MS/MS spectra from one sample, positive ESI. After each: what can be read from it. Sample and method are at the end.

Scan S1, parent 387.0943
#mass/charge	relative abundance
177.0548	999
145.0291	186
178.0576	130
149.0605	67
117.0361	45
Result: Likely formula C16H18O11 ([M+H]+, ion C16H19O11+). A better scan would help confirm this. tR 92 s.
Possible structures for C16H18O11 [M+H]+ (probability): 0.26 O-Feruloylgalactaric acid, COc1cc(C=CC(=O)OC(C(=O)O)C(O)C(O)C(O)C(=O)O)ccc1O | 0.74 other

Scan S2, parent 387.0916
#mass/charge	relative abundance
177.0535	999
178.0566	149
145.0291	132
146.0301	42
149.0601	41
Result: [M+H]+ of C16H18O11; best candidate, uncertain: O-Feruloylgalactaric acid, COc1cc(C=CC(=O)OC(C(=O)O)C(O)C(O)C(O)C(=O)O)ccc1O. tR 101 s.
Possible structures for C16H18O11 [M+H]+ (probability): 0.50 O-Feruloylgalactaric acid, COc1cc(C=CC(=O)OC(C(=O)O)C(O)C(O)C(O)C(=O)O)ccc1O | 0.50 other

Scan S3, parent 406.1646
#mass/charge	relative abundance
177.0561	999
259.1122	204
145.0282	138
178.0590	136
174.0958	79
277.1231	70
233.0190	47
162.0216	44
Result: Best ion formula, uncertain: C24H24NO5+. A better scan would help confirm this. tR 103 s.

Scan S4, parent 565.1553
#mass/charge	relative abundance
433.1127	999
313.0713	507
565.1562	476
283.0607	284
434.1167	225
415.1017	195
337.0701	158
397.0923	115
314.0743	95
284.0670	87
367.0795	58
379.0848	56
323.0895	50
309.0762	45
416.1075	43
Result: Precursor loses C5H8O4 to 433.1127. Assigned ions: 433.1127 C21H21O10+, 313.0713 C17H13O6+. Tentatively O=c1cc(-c2ccc(O)cc2)oc2c(C3OC(CO)C(O)C(O)C3OC3OC(CO)C(O)C3O)c(O)cc(O)c12 or a related isomer (C26H28O14, [M+H]+). tR 136 s.
Possible structures for C26H28O14 [M+H]+ (probability): 0.10 Isovitexin 2''-O-arabinoside, O=c1cc(-c2ccc(O)cc2)oc2cc(O)c(C3OC(CO)C(O)C(O)C3OC3OCC(O)C(O)C3O)c(O)c12 | 0.06 O=c1cc(-c2ccc(O)cc2)oc2c(C3OC(CO)C(O)C(O)C3OC3OCC(O)C(O)C3O)c(O)cc(O)c12 | 0.04 O=c1cc(-c2ccc(O)cc2)oc2c(C3OC(CO)C(O)C(O)C3OC3OC(CO)C(O)C3O)c(O)cc(O)c12 | 0.80 other

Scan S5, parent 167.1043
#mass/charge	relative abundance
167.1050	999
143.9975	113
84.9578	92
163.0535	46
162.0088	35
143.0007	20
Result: Likely siloxane background ion. A better scan would help confirm this. tR 135 s.

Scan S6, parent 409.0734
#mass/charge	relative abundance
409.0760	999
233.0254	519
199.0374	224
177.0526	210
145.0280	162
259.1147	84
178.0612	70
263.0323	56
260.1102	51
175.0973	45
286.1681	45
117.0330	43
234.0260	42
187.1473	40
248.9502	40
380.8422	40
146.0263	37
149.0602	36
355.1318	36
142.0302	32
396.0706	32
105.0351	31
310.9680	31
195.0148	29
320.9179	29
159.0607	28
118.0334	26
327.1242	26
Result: Peaks explained: 233.0254 C6H10NaO8+, 175.0973 C8H15O4+, 145.0280 C9H5O2+, 117.0330 C8H5O+. Likely O-Feruloylgalactaric acid, COc1cc(C=CC(=O)OC(C(=O)O)C(O)C(O)C(O)C(=O)O)ccc1O (C16H18O11, [M+Na]+). tR 101 s.
Possible structures for C16H18O11 [M+Na]+ (probability): 0.79 O-Feruloylgalactaric acid, COc1cc(C=CC(=O)OC(C(=O)O)C(O)C(O)C(O)C(=O)O)ccc1O | 0.21 other

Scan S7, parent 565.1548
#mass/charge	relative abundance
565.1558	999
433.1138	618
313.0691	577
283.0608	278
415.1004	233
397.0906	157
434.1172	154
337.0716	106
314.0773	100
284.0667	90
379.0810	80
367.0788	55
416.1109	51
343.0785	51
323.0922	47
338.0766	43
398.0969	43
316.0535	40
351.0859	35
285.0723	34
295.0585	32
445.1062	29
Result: Precursor loses C5H8O4 to 433.1138. Peaks explained: 433.1138 C21H21O10+, 415.1004 C21H19O9+, 313.0691 C17H13O6+, 283.0608 C16H11O5+. Tentatively O=c1cc(-c2ccc(O)cc2)oc2c(C3OC(CO)C(O)C(O)C3OC3OC(CO)C(O)C3O)c(O)cc(O)c12 or a related isomer (C26H28O14, [M+H]+). Class: Flavonoids. tR 137 s.
Possible structures for C26H28O14 [M+H]+ (probability): 0.10 Isovitexin 2''-O-arabinoside, O=c1cc(-c2ccc(O)cc2)oc2cc(O)c(C3OC(CO)C(O)C(O)C3OC3OCC(O)C(O)C3O)c(O)c12 | 0.06 O=c1cc(-c2ccc(O)cc2)oc2c(C3OC(CO)C(O)C(O)C3OC3OCC(O)C(O)C3O)c(O)cc(O)c12 | 0.04 O=c1cc(-c2ccc(O)cc2)oc2c(C3OC(CO)C(O)C(O)C3OC3OC(CO)C(O)C3O)c(O)cc(O)c12 | 0.80 other

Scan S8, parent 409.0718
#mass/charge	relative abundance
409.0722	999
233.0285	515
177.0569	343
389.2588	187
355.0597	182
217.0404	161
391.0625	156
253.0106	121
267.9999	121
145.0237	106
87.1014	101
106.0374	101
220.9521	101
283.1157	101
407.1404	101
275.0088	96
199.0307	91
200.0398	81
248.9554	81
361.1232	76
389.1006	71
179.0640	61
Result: Precursor loses H2O to 391.0625. Composition C16H18NaO11+; not identified further. A better scan would help confirm this. tR 87 s.

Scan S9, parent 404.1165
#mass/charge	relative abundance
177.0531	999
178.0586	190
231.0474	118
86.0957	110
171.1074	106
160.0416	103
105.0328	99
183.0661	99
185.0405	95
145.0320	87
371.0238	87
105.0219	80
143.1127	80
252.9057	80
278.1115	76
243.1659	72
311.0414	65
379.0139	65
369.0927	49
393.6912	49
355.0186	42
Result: Likely O-Feruloylgalactaric acid, COc1cc(C=CC(=O)OC(C(=O)O)C(O)C(O)C(O)C(=O)O)ccc1O (C16H18O11, [M+NH4]+). Another ion of the same compound would help confirm this. tR 86 s.

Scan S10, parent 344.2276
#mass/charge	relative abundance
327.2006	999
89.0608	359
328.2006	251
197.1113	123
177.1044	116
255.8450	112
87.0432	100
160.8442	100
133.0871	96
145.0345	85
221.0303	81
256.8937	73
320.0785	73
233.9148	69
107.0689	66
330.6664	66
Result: Precursor loses NH3 to 327.2006. Likely heptaethylene glycol, OCCOCCOCCOCCOCCOCCOCCO (C14H30O8, [M+NH4]+). A better scan would help confirm this. tR 101 s.
Possible structures for C14H30O8 [M+NH4]+ (probability): 0.89 heptaethylene glycol, OCCOCCOCCOCCOCCOCCOCCO | 0.11 other

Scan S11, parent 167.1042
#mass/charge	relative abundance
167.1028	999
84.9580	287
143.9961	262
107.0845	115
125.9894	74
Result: Likely siloxane background ion. A better scan would help confirm this. tR 137 s.

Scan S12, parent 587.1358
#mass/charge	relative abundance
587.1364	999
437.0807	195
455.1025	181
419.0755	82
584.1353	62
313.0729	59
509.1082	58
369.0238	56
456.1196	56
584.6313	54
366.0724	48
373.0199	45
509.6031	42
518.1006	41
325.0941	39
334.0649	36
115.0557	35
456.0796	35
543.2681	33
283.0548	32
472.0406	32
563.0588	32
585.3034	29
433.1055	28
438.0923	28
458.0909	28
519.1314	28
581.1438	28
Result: Best ion formula, uncertain: C26H28NaO14+. A better scan would help confirm this. tR 136 s.

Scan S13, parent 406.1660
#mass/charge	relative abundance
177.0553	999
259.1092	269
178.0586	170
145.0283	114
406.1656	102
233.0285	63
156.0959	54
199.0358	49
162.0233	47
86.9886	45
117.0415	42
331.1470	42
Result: Best ion formula, uncertain: C24H24NO5+. A better scan would help confirm this. tR 101 s.

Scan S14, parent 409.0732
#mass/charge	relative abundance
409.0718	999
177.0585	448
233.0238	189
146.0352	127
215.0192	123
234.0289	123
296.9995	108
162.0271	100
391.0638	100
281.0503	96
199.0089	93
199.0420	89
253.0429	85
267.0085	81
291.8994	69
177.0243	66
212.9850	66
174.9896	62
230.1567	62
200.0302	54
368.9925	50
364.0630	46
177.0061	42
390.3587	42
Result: Precursor loses H2O to 391.0638. Best ion formula, uncertain: C16H18NaO11+. A better scan would help confirm this. tR 86 s.
Possible structures for C16H18O11 [M+Na]+ (probability): 0.15 O-Feruloylgalactaric acid, COc1cc(C=CC(=O)OC(C(=O)O)C(O)C(O)C(O)C(=O)O)ccc1O | 0.85 other

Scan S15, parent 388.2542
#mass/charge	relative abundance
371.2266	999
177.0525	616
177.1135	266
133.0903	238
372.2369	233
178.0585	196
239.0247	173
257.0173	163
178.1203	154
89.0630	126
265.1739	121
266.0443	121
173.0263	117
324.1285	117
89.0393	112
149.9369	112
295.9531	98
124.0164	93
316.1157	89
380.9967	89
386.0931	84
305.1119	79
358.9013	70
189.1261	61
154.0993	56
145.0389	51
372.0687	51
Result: Precursor loses NH3 to 371.2266. Composition C16H38NO9+; not identified further. A better scan would help confirm this. tR 110 s.

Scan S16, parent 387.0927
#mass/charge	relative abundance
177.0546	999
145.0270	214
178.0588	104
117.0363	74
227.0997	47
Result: Likely formula C16H18O11 ([M+H]+, ion C16H19O11+). A better scan would help confirm this. tR 94 s.
Possible structures for C16H18O11 [M+H]+ (probability): 0.26 O-Feruloylgalactaric acid, COc1cc(C=CC(=O)OC(C(=O)O)C(O)C(O)C(O)C(=O)O)ccc1O | 0.74 other

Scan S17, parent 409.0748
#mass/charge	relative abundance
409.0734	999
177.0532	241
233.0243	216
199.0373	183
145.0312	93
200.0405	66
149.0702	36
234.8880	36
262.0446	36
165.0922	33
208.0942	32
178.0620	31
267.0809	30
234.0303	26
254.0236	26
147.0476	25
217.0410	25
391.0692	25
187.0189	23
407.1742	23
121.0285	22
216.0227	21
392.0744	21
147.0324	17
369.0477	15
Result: Likely O-Feruloylgalactaric acid, COc1cc(C=CC(=O)OC(C(=O)O)C(O)C(O)C(O)C(=O)O)ccc1O (C16H18O11, [M+Na]+). Class: Organooxygen compounds. tR 88 s.
Possible structures for C16H18O11 [M+Na]+ (probability): 0.80 O-Feruloylgalactaric acid, COc1cc(C=CC(=O)OC(C(=O)O)C(O)C(O)C(O)C(=O)O)ccc1O | 0.20 other

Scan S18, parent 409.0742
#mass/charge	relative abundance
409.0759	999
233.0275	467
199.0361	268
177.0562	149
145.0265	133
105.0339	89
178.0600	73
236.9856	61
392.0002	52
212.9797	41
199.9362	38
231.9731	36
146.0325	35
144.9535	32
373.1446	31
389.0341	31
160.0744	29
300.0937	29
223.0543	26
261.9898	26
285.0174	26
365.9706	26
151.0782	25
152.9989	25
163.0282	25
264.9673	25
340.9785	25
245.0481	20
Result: Peaks explained: 245.0481 C6H13O10+, 199.0361 C10H8NaO3+, 105.0339 C7H5O+. Best ion formula, uncertain: C16H18NaO11+. tR 92 s.
Possible structures for C16H18O11 [M+Na]+ (probability): 0.15 O-Feruloylgalactaric acid, COc1cc(C=CC(=O)OC(C(=O)O)C(O)C(O)C(O)C(=O)O)ccc1O | 0.85 other

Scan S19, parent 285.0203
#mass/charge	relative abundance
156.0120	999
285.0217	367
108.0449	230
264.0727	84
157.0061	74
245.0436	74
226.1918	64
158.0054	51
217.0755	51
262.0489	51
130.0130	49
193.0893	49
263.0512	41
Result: Fragment formulas: 157.0061 C5H5N2O2S+, 156.0120 C6H6NO2S+, 108.0449 C6H6NO+. Likely Sulfachloropyridazine, Nc1ccc(S(=O)(=O)Nc2ccc(Cl)nn2)cc1 (C10H9ClN4O2S, [M+H]+). Class: Benzene and substituted derivatives. tR 136 s.
Possible structures for C10H9ClN4O2S [M+H]+ (probability): 0.79 Sulfachloropyridazine, Nc1ccc(S(=O)(=O)Nc2ccc(Cl)nn2)cc1 | 0.11 Sulfaclozine, Nc1ccc(S(=O)(=O)Nc2cncc(Cl)n2)cc1 | 0.10 other

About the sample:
Organism: Citrus sinensis
Acquired on: maXis 4G
Material: leaf
Extract: ethanol (100%)
Dataset: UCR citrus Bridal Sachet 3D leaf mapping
Tags: citrus, orange, HLB, greening, leaf
